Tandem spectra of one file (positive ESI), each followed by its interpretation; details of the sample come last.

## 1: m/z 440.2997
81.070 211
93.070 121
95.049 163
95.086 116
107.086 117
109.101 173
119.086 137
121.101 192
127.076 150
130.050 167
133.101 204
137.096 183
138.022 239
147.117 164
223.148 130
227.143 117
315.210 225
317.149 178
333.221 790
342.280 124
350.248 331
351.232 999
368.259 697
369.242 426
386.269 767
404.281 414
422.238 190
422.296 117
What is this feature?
Tentative composition C24H42NO6+. The call may need more than this one scan. (p = 0.69). RT = 658 s.
Peak assignments: m/z 81.070 C6H9+; m/z 93.070 C7H9+; m/z 95.049 C6H7O+; m/z 95.086 C7H11+; m/z 107.086 C8H11+; m/z 109.101 C8H13+; m/z 119.086 C9H11+; m/z 121.101 C9H13+; m/z 127.076 C7H11O2+; m/z 133.101 C10H13+; m/z 137.096 C9H13O+; m/z 147.117 C11H15+; m/z 223.148 C17H19+; m/z 227.143 C16H19O+; m/z 342.280 C23H36NO+ (CH6O5 lost); m/z 350.248 C24H32NO+ (H10O5 lost); m/z 351.232 C24H31O2+ (H11NO4 lost); m/z 368.259 C24H34NO2+ (H8O4 lost); m/z 369.242 C24H33O3+ (H9NO3 lost); m/z 386.269 C24H36NO3+ (3 H2O lost); m/z 404.281 C24H38NO4+ (2 H2O lost)

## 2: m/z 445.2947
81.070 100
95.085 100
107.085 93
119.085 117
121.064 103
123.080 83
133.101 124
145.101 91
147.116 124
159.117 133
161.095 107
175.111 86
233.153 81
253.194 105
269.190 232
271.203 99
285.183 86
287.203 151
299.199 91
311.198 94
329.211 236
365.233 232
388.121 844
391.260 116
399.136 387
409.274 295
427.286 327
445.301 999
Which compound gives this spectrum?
Neutral losses: H2O to 427.286, 2 H2O to 409.274. By mass alone: 159.117 C12H15+, 145.101 C11H13+, 133.101 C10H13+, 123.080 C8H11O+, 119.085 C9H11+, 107.085 C8H11+, 95.085 C7H11+, 81.070 C6H9+. RT = 659 s

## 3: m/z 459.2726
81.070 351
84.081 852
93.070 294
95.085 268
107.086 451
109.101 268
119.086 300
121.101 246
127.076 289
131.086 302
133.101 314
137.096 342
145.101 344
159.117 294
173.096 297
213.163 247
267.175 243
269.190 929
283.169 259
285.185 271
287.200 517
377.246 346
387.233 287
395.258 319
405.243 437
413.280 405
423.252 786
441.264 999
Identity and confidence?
Neutral losses: 2 H2O to 423.252, CH2O2 + H2O to 395.258. By mass alone: 159.117 C12H15+, 145.101 C11H13+, 137.096 C9H13O+, 133.101 C10H13+, 131.086 C10H11+, 127.076 C7H11O2+, 121.101 C9H13+, 119.086 C9H11+, 109.101 C8H13+, 107.086 C8H11+, 95.085 C7H11+, 93.070 C7H9+, 84.081 C5H10N+, 81.070 C6H9+. RT = 659 s

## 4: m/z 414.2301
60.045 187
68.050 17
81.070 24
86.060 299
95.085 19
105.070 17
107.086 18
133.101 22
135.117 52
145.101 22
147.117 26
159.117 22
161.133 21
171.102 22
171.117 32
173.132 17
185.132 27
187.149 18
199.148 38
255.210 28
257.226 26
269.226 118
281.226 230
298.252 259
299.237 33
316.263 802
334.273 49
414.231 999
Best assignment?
Tentative composition C21H36NO5S+. (p = 0.65). RT = 659 s.
Peak assignments: m/z 60.045 C2H6NO+; m/z 86.060 C4H8NO+; m/z 135.117 C10H15+; m/z 171.117 C13H15+; m/z 199.148 C15H19+; m/z 269.226 C20H29+ (CH7NO5S lost); m/z 316.263 C21H34NO+ (H2O4S lost); m/z 334.273 C21H36NO2+ (SO3 lost); m/z 414.231 C21H36NO5S+ precursor

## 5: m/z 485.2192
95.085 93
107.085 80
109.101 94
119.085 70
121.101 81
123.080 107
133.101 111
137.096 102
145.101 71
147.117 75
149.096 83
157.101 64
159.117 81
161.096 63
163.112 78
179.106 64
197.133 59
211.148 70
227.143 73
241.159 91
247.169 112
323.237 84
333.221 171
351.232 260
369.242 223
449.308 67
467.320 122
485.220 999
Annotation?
By mass alone: 163.112 C11H15O+, 159.117 C12H15+, 157.101 C12H13+, 149.096 C10H13O+, 147.117 C11H15+, 145.101 C11H13+, 137.096 C9H13O+, 133.101 C10H13+, 123.080 C8H11O+, 121.101 C9H13+, 119.085 C9H11+, 109.101 C8H13+, 107.085 C8H11+, 95.085 C7H11+. RT = 661 s

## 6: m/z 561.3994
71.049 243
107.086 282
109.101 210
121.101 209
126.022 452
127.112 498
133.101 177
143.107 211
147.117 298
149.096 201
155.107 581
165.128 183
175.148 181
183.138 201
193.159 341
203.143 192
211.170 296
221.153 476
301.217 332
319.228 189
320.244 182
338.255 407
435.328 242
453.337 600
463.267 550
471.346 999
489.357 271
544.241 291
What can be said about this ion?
By mass alone: 165.128 C11H17O+, 155.107 C9H15O2+, 149.096 C10H13O+, 147.117 C11H15+, 143.107 C8H15O2+, 133.101 C10H13+, 127.112 C8H15O+, 121.101 C9H13+, 109.101 C8H13+, 107.086 C8H11+, 71.049 C4H7O+. RT = 661 s

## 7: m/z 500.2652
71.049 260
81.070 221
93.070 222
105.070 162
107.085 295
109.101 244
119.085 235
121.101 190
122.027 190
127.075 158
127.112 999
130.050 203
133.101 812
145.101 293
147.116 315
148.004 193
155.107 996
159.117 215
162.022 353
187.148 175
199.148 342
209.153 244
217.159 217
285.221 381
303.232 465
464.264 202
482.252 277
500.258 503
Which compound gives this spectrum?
Ranked ion formulas (unconfirmed): C28H38NO7+, score 0.74. Under C28H38NO7+: peaks explained: 482.252 C28H36NO6+, 303.232 C20H31O2+, 285.221 C20H29O+, 217.159 C15H21O+, 199.148 C15H19+, 187.148 C14H19+, 159.117 C12H15+, 155.107 C9H15O2+, 147.116 C11H15+, 145.101 C11H13+, 133.101 C10H13+, 130.050 C5H8NO3+, 127.112 C8H15O+, 127.075 C7H11O2+, 121.101 C9H13+, 119.085 C9H11+, 109.101 C8H13+, 107.085 C8H11+, 105.070 C8H9+, 93.070 C7H9+, 81.070 C6H9+, 71.049 C4H7O+. RT = 661 s

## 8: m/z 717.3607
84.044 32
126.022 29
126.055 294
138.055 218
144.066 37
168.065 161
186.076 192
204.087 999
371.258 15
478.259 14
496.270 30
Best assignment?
By mass alone: 168.065 C8H10NO3+, 138.055 C7H8NO2+, 126.055 C6H8NO2+. RT = 661 s

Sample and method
Sample origin: Homo sapiens
Sample: material: meconium; method: LC-MS/MS positive, data-dependent MS2 setting IE0
Project: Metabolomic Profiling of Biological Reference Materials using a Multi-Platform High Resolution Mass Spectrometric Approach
